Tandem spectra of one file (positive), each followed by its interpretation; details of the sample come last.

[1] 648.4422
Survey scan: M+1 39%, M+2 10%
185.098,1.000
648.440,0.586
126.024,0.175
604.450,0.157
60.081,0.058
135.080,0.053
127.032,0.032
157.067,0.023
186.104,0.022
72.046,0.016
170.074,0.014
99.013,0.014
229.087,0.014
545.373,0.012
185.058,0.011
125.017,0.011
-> Mass differences fit CO2 to 604.450. Low-mass fragments fit 60.081 C3H10N+. Formula: undetermined. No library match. It comes off at 415 s. Energy setting: 32.

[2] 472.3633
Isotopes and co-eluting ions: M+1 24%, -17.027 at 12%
95.049,1.000 = C6H7O+
109.065,0.691 = C7H9O+
81.070,0.341 = C6H9+
151.075,0.295 = C9H11O2+
135.080,0.229 = C9H11O+
95.085,0.103 = C7H11+
71.049,0.102 = C4H7O+
57.070,0.094 = C4H9+
99.044,0.084 = C5H7O2+
71.086,0.066 = C5H11+
67.054,0.063 = C5H7+
109.101,0.061 = C8H13+
123.080,0.061
83.085,0.059 = C6H11+
69.070,0.058 = C5H9+
79.054,0.057 = C6H7+
97.064,0.048 = C6H9O+
123.116,0.043
85.028,0.041 = C4H5O2+
107.085,0.040 = C8H11+
85.101,0.039
139.075,0.033
55.054,0.032
83.049,0.032
91.054,0.031
113.059,0.031
239.237,0.030
97.101,0.030
-> Likely formula C26H46O6 ([M+NH4]+, ion C26H50NO6+). Estimated probability 0.88. It comes off at 415 s. Energy setting: 32.

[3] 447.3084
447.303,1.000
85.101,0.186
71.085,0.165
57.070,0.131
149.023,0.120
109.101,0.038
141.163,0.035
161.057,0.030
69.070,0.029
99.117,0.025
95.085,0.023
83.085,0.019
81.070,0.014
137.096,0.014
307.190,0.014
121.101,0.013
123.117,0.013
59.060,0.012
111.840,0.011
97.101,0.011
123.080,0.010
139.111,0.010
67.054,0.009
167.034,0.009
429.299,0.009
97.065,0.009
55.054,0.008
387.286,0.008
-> Formula candidates: C27H43O5+ 0.61; C22H43N2O7+ 0.19; C25H44NaO5+ 0.11. Assuming C27H43O5+: fragments: 429.299 C27H41O4+, 307.190 C18H27O4+, 167.034 C8H7O4+, 149.023 C8H5O3+, 141.163 C10H21+, 139.111 C9H15O+, 137.096 C9H13O+, 109.101 C8H13+, 99.117 C7H15+, 97.101 C7H13+, 97.065 C6H9O+, 95.085 C7H11+, 85.101 C6H13+, 83.085 C6H11+, 81.070 C6H9+, 71.085 C5H11+, 69.070 C5H9+, 67.054 C5H7+, 57.070 C4H9+, 55.054 C4H7+. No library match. The spectrum may be mixed. It comes off at 416 s. Energy setting: 32.

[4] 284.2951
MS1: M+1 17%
284.294,1.000 = C18H38NO+ precursor
57.070,0.016 = C4H9+
116.107,0.016 = C6H14NO+
72.044,0.015 = C3H6NO+
102.091,0.013 = C5H12NO+
71.085,0.009 = C5H11+
71.071,0.009
130.122,0.007 = C7H16NO+
-> [M+H]+ of C18H37NO; a weak lead is N,N-dimethylhexadecanamide, CCCCCCCCCCCCCCCC(=O)N(C)C or something close to it. Class: Fatty Acyls. Estimated probability 0.61. It comes off at 416 s. Energy setting: 32.
Candidates for C18H37NO [M+H]+, with the chance of each: N,N-dimethylhexadecanamide, CCCCCCCCCCCCCCCC(=O)N(C)C 61%; other 39%

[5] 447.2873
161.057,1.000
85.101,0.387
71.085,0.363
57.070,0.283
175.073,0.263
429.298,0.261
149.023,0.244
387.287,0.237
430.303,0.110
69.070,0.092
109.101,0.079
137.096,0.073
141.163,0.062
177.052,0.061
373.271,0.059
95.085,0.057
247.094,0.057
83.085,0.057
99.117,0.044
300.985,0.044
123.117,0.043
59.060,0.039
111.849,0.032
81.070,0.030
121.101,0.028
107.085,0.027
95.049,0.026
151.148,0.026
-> Ion formula C25H44KO4+; adduct and structure open. Another ion of the same compound would help confirm this. The spectrum may be mixed. It comes off at 417 s. Energy setting: 32.

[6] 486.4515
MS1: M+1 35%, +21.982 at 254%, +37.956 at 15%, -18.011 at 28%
109.101,1.000 = C8H13+
95.085,0.830 = C7H11+
69.070,0.818 = C5H9+
83.085,0.608 = C6H11+
57.070,0.538 = C4H9+
123.117,0.529
81.070,0.490 = C6H9+
97.101,0.430 = C7H13+
151.148,0.419 = C11H19+
71.085,0.413 = C5H11+
115.075,0.342 = C6H11O2+
111.117,0.339 = C8H15+
62.060,0.329 = C2H8NO+
137.132,0.262 = C10H17+
55.054,0.244 = C4H7+
85.101,0.219 = C6H13+
101.060,0.218 = C5H9O2+
67.054,0.207 = C5H7+
85.065,0.202 = C5H9O+
125.132,0.201 = C9H17+
97.065,0.178 = C6H9O+
143.107,0.159 = C8H15O2+
121.101,0.152
123.080,0.136
125.096,0.135 = C8H13O+
107.085,0.125 = C8H11+
99.044,0.119 = C5H7O2+
95.049,0.116 = C6H7O+
-> Ion formula probably C29H60NO4+. Another ion of the same compound would help confirm this. Estimated probability 0.53. It comes off at 417 s. Energy setting: 32.

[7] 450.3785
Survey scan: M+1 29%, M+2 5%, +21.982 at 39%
415.341,1.000 = C24H47O5+
341.304,0.667 = C21H41O3+
57.070,0.236 = C4H9+
71.085,0.214 = C5H11+
57.034,0.199 = C3H5O+
75.044,0.177 = C3H7O2+
95.085,0.149 = C7H11+
85.101,0.117 = C6H13+
109.101,0.102 = C8H13+
81.070,0.098 = C6H9+
83.085,0.082 = C6H11+
97.101,0.081 = C7H13+
131.070,0.070 = C6H11O3+
69.070,0.069 = C5H9+
267.268,0.068
67.054,0.061 = C5H7+
123.117,0.057
137.060,0.049 = C8H9O2+
55.054,0.039
416.346,0.038
111.117,0.036
433.350,0.027
137.132,0.024
97.065,0.023
113.059,0.021
99.044,0.020
87.044,0.019
389.340,0.019
-> [M+NH4]+ of C24H48O6; a weak lead is 3-(2,3-Dihydroxypropoxy)-2-hydroxypropyl stearate, CCCCCCCCCCCCCCCCCC(=O)OCC(O)COCC(O)CO or something close to it. Class: Glycerolipids. Estimated probability 0.53. It comes off at 418 s. Energy setting: 32.
Candidates for C24H48O6 [M+NH4]+, with the chance of each: 3-(2,3-Dihydroxypropoxy)-2-hydroxypropyl stearate, CCCCCCCCCCCCCCCCCC(=O)OCC(O)COCC(O)CO 53%; CCCCCCCCCCCCCCCCCC(=O)OC(CO)COCC(O)CO 9%; CC(C)CCCCCCCCCCCCCCC(=O)OCC(O)COCC(O)CO 5%; [2-(2,3-dihydroxypropoxy)-3-hydroxypropyl] octadecanoate, CCCCCCCCCCCCCCCCCC(=O)OCC(CO)OCC(O)CO 3%; other 30%

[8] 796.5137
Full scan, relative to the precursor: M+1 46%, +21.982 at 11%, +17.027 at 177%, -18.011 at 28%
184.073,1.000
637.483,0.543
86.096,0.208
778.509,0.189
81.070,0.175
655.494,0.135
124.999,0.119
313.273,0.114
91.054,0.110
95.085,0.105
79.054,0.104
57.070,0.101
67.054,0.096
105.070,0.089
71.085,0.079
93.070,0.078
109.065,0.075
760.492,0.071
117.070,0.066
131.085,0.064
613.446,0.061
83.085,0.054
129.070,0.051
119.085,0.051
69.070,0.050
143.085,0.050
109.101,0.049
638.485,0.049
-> Mass differences fit C2H8NO4P to 655.494. Low-mass fragments fit 131.085 C10H11+, 129.070 C10H9+, 119.085 C9H11+, 117.070 C9H9+, 105.070 C8H9+, 95.085 C7H11+, 93.070 C7H9+, 91.054 C7H7+, 86.096 C5H12N+, 83.085 C6H11+, 81.070 C6H9+, 79.054 C6H7+, 71.085 C5H11+, 69.070 C5H9+, 67.054 C5H7+, 57.070 C4H9+. Formula: undetermined. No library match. It comes off at 418 s. Energy setting: 32.

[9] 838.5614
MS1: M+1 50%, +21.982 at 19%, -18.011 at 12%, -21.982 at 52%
184.073,1.000
838.559,0.274 = C44H82NNaO10P+ precursor
86.096,0.227 = C5H12N+
125.000,0.121
820.549,0.061 = C44H80NNaO9P+
655.490,0.055
60.081,0.044 = C3H10N+
104.107,0.025
71.073,0.021
780.519,0.019
697.505,0.017
98.984,0.013
185.076,0.013
779.486,0.012
-> Ion formula probably C44H82NNaO10P+. Another ion of the same compound would help confirm this. Estimated probability 0.58. It comes off at 419 s. Energy setting: 32.

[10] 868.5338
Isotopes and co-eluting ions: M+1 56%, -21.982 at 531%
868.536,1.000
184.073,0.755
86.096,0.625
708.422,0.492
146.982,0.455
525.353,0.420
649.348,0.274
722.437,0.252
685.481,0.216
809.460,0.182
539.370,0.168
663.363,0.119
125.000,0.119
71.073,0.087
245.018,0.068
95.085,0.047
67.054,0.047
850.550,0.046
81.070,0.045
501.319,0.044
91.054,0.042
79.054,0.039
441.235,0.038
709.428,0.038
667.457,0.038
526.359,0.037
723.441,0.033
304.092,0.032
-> Mass differences fit C3H9N to 809.460. Low-mass fragments fit 95.085 C7H11+, 91.054 C7H7+, 86.096 C5H12N+, 81.070 C6H9+, 79.054 C6H7+, 67.054 C5H7+. Formula: undetermined. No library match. It comes off at 420 s. Energy setting: 32.

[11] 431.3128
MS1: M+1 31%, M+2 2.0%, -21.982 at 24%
431.312,1.000 = C25H44NaO4+ precursor
175.073,0.033 = C9H12NaO2+
301.003,0.012
109.101,0.012 = C8H13+
123.117,0.011
95.085,0.010 = C7H11+
123.080,0.006
69.070,0.006 = C5H9+
57.070,0.006 = C4H9+
55.054,0.005 = C4H7+
121.101,0.005
-> Likely formula C25H44O4 ([M+Na]+, ion C25H44NaO4+). Another ion of the same compound would help confirm this. Estimated probability 0.87. It comes off at 420 s. Energy setting: 32.

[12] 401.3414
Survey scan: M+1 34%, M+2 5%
401.341,1.000 = C27H45O2+ precursor
383.330,0.288 = C27H43O+
97.065,0.232 = C6H9O+
177.127,0.151 = C12H17O+
95.085,0.086 = C7H11+
81.070,0.062 = C6H9+
365.320,0.058 = C27H41+
149.096,0.055 = C10H13O+
109.101,0.053 = C8H13+
121.065,0.044 = C8H9O+
69.070,0.043 = C5H9+
57.070,0.039 = C4H9+
71.085,0.034 = C5H11+
159.116,0.034 = C12H15+
257.190,0.033 = C18H25O+
121.101,0.032
83.085,0.032 = C6H11+
133.101,0.031 = C10H13+
109.065,0.031 = C7H9O+
175.111,0.031 = C12H15O+
107.085,0.030 = C8H11+
93.070,0.030 = C7H9+
123.116,0.030
119.085,0.028 = C9H11+
147.117,0.028 = C11H15+
135.117,0.025 = C10H15+
207.210,0.024 = C15H27+
105.070,0.024 = C8H9+
-> [M+H]+ of C27H44O2; best candidate, uncertain: 7-alpha-hydroxy-4-cholesten-3-one, CC(C)CCCC(C)C1CCC2C3C(O)CC4=CC(=O)CCC4(C)C3CCC12C. Class: Steroids and steroid derivatives. Estimated probability 0.52. It comes off at 420 s. Energy setting: 32.
Candidates for C27H44O2 [M+H]+, with the chance of each: 7-alpha-hydroxy-4-cholesten-3-one, CC(C)CCCC(C)C1CCC2C3C(O)CC4=CC(=O)CCC4(C)C3CCC12C 52%; CC(C)CCCC(C)C1CC(O)C2C3CC=C4CC(=O)CCC4(C)C3CCC12C 8%; CC(C)CCCC(C)C1CCC2C3CC(O)C4=CC(=O)CCC4(C)C3CCC12C 6%; CC(C)CCCC(C)C1CCC2C3CCC4=CC(=O)CCC4(C)C3C(O)CC12C 5%; CC(C)CCCC(C)C1CCC2C3CCC4=CC(=O)CC(O)C4(C)C3CCC12C 4%; other 25%

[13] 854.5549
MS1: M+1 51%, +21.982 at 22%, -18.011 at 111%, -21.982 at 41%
184.073,1.000 = C5H15NO4P+
854.551,0.423 = C46H81NO11P+ precursor
86.096,0.242 = C5H12N+
125.000,0.124 = C2H6O4P+
836.545,0.047 = C46H79NO10P+
583.436,0.043 = C37H59O5+
60.081,0.042 = C3H10N+
339.290,0.039
91.054,0.038
81.070,0.033
79.054,0.033
185.077,0.032
671.482,0.032
95.085,0.032
67.054,0.031
595.433,0.029
69.070,0.026
117.070,0.026
104.107,0.025
93.070,0.025
795.469,0.024
713.500,0.024
71.073,0.023
131.085,0.020
146.981,0.020
105.070,0.020
611.433,0.019
83.085,0.019
-> Tentatively the lipid PC 38:6;O3 (C46H80NO11P, [M+H]+). Estimated probability 0.61. It comes off at 420 s. Energy setting: 32.

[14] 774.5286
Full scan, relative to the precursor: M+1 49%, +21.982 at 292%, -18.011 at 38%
184.073,1.000 = C5H15NO4P+
86.096,0.203 = C5H12N+
774.534,0.131 = C41H77NO10P+ precursor
125.000,0.122 = C2H6O4P+
756.522,0.115
615.500,0.080 = C39H67O5+
583.435,0.050 = C30H64O8P+
60.081,0.047 = C3H10N+
95.085,0.033
81.070,0.031
67.054,0.031
185.077,0.030
69.070,0.025
104.107,0.022
277.216,0.021
109.101,0.021
738.507,0.021
57.070,0.020
71.073,0.019
83.085,0.018
93.070,0.018
71.085,0.017
79.054,0.015
55.054,0.015
91.054,0.015
105.070,0.013
97.101,0.013
633.510,0.013
-> Ion formula probably C41H77NO10P+. This scan alone may not settle the call. Estimated probability 0.73. It comes off at 421 s. Energy setting: 32.

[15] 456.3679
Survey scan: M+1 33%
159.101,1.000 = C8H15O3+
337.273,0.632 = C21H37O3+
421.331,0.546 = C26H45O4+
57.070,0.253 = C4H9+
85.065,0.191 = C5H9O+
81.070,0.139 = C6H9+
85.028,0.126 = C4H5O2+
95.085,0.125 = C7H11+
67.054,0.122 = C5H7+
69.070,0.083 = C5H9+
109.101,0.081 = C8H13+
57.034,0.077 = C3H5O+
263.237,0.075 = C18H31O+
83.085,0.058 = C6H11+
103.075,0.058 = C5H11O2+
55.054,0.043 = C4H7+
245.226,0.033
93.070,0.030
79.054,0.029
71.085,0.027
123.117,0.027
97.101,0.026
107.085,0.026
121.101,0.023
151.075,0.023
422.334,0.022
95.049,0.022
147.117,0.021
-> Ion formula probably C26H50NO5+. It comes off at 421 s. Energy setting: 32.

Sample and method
Source: Mus musculus
Acquired on: Thermo Q Exactive HF hybrid Orbitrap
Sample: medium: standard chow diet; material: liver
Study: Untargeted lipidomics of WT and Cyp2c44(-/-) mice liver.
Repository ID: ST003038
